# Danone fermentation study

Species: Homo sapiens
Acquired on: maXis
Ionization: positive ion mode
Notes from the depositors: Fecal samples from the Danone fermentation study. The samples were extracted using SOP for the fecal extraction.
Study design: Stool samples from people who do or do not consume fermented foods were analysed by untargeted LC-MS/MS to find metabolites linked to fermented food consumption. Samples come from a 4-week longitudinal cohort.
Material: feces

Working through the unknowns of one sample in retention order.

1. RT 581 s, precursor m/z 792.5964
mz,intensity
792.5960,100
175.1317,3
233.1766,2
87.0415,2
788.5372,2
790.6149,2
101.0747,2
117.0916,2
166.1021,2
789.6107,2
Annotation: Ion formula probably C44H83NNaO9+. This ion alone may not settle the call.

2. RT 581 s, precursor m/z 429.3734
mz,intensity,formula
165.0905,100,C10H13O2+
429.3707,80,C29H49O2+ precursor
427.3047,70,
219.1338,12,
137.0932,11,
163.1094,10,
191.1062,10,C12H15O2+
139.0741,10,
205.1214,10,C13H17O2+
166.0910,9,
Annotation: Composition C29H49O2+; not identified further. A better scan would help confirm this.

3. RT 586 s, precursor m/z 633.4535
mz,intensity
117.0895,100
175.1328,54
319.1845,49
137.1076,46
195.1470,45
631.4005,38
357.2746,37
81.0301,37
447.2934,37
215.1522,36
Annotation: By mass alone: 137.1076 C8H13N2+.

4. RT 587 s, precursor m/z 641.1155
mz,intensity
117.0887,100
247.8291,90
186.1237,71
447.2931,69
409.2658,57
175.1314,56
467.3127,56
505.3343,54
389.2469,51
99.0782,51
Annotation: Ion formula probably C30H25O16+. A better scan would help confirm this. Some main peaks are unassigned, so the spectrum may be mixed.

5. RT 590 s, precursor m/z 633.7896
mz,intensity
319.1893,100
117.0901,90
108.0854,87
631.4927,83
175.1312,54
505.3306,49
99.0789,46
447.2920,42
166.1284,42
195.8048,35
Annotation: No annotation.

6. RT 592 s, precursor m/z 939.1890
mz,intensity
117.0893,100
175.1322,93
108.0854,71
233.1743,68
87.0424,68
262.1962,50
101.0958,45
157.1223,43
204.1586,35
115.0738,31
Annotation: By mass alone: 157.1223 C9H17O2+.

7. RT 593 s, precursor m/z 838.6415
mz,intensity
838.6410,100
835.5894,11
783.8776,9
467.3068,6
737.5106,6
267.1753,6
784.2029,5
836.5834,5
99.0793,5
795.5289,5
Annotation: Ion formula probably C46H89NNaO10+. This ion alone may not settle the call.

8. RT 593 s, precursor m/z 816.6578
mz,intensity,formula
654.6004,100,C40H80NO5+
655.6107,75,
636.5931,63,C40H78NO4+
814.5410,57,
815.0409,55,
637.5992,34,
280.2638,33,C18H34NO+
651.4940,29,
652.4890,23,
618.5818,19,C40H76NO3+
Annotation: A weak lead: HexCer 40:1;O4, C46H89NO10, [M+H]+.
